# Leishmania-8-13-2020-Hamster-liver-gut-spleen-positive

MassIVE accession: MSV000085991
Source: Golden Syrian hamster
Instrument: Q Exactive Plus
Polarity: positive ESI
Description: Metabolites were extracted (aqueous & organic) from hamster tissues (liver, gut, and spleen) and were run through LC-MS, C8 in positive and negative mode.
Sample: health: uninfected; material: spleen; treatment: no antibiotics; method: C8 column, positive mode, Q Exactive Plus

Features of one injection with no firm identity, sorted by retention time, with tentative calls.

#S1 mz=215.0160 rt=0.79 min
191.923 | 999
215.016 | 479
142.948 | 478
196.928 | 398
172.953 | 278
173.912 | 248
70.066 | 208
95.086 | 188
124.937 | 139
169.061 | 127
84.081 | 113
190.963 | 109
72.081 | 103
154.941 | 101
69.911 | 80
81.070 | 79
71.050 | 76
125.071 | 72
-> Formula: undetermined. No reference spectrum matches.

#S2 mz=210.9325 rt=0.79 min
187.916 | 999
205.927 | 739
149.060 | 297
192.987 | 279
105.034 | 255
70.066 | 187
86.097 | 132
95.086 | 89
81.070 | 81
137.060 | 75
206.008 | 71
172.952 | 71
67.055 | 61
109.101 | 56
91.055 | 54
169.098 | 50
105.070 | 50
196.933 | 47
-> Formula: undetermined. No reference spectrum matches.

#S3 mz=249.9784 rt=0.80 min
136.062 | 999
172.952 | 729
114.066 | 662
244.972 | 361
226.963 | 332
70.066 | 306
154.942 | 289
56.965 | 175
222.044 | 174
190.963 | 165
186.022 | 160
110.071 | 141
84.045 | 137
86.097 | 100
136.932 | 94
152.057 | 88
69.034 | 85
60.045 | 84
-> Formula: undetermined. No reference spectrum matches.

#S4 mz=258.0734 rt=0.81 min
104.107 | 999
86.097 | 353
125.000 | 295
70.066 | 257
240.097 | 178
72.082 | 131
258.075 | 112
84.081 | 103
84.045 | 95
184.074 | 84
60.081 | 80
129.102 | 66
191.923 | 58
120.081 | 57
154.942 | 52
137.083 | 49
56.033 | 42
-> [M+K]+ of C9H17NO5, probably pantothenic acid, CC(C)(CO)C(O)C(=O)NCCC(=O)O. This ion alone may not settle the call. (p = 0.77).
Peaks:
  m/z 258.075 C9H17KNO5+ (precursor)
  m/z 184.074 C7H15KNO2+ (loss of C2H2O3)
  m/z 125.000 C4H6KO2+
  m/z 120.081 C8H10N+
  m/z 104.107 C5H14NO+
  m/z 86.097 C5H12N+
  m/z 84.081 C5H10N+
  m/z 84.045 C4H6NO+
  m/z 72.082 C4H10N+
  m/z 70.066 C4H8N+
  m/z 60.081 C3H10N+

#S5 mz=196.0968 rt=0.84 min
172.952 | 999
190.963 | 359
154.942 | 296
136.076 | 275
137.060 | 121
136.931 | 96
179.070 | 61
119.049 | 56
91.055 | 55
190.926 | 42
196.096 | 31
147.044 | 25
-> Ion formula C10H14NO3+; adduct and structure open. Some main peaks are unassigned, so the spectrum may be mixed.

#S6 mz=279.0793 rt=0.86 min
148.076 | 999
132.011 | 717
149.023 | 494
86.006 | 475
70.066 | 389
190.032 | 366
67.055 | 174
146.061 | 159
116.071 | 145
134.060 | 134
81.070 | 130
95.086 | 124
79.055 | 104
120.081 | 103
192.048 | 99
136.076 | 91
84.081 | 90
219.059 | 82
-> [M+H]+ of C13H14N2O3S, probably O=C(O)C1CSC(Cc2c[nH]c3ccc(O)cc23)N1. Class: Carboxylic acids and derivatives. (p = 0.70).
Peaks:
  m/z 219.059 C11H11N2OS+ (loss of C2H4O2)
  m/z 192.048 C10H10NOS+ (loss of C3H5NO2)
  m/z 190.032 C10H8NOS+ (loss of C3H7NO2)
  m/z 149.023 C8H5O3+
  m/z 148.076 C9H10NO+ (piece *Cc1c[nH]c2ccc(O)cc12)
  m/z 146.061 C9H8NO+ (piece *Cc1c[nH]c2ccc(O)cc12)
  m/z 136.076 C8H10NO+
  m/z 134.060 C8H8NO+ (piece *c1c[nH]c2ccc(O)cc12)
  m/z 132.011 C4H6NO2S+ (piece *C1NC(C(=O)O)CS1)
  m/z 120.081 C8H10N+
  m/z 116.071 C5H10NO2+
  m/z 95.086 C7H11+
  m/z 86.006 C3H4NS+
  m/z 84.081 C5H10N+
  m/z 81.070 C6H9+
  m/z 79.055 C6H7+
  m/z 70.066 C4H8N+
  m/z 67.055 C5H7+
Chance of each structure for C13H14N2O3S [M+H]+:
  O=C(O)C1CSC(Cc2c[nH]c3ccc(O)cc23)N1 (0.70)
  something else (0.30)

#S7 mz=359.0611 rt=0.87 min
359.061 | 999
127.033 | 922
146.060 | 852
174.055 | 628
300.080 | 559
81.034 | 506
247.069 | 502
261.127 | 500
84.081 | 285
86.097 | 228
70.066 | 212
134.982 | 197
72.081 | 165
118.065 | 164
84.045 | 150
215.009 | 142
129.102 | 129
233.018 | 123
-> Best ion formula, uncertain: C11H17N2NaO8P+. (p = 0.69).
Peaks:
  m/z 359.061 C11H17N2NaO8P+ (precursor)
  m/z 174.055 C10H8NO2+
  m/z 146.060 C9H8NO+
  m/z 134.982 CH5NaO4P+
  m/z 129.102 C6H13N2O+
  m/z 118.065 C8H8N+
  m/z 86.097 C5H12N+
  m/z 84.081 C5H10N+
  m/z 84.045 C4H6NO+
  m/z 81.034 C5H5O+
  m/z 72.081 C4H10N+
  m/z 70.066 C4H8N+
Chance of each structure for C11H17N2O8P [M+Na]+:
  COP(=O)(O)OC1CC(n2cc(C)c(=O)[nH]c2=O)OC1CO (0.08)
  Cc1cn(C2CC(O)C(C)(OCP(=O)(O)O)O2)c(=O)[nH]c1=O (0.03)
  something else (0.89)

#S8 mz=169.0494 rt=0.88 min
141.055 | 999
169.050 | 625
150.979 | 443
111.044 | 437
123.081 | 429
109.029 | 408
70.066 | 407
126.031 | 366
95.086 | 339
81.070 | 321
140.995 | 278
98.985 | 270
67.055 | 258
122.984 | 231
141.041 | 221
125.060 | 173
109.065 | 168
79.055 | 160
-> Neutral losses: CO to 141.055, CO2 to 125.060, C2H4O2 to 109.029. Fragments with one fitting formula: 109.065 C7H9O+, 81.070 C6H9+, 79.055 C6H7+, 67.055 C5H7+. Formula: undetermined. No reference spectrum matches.
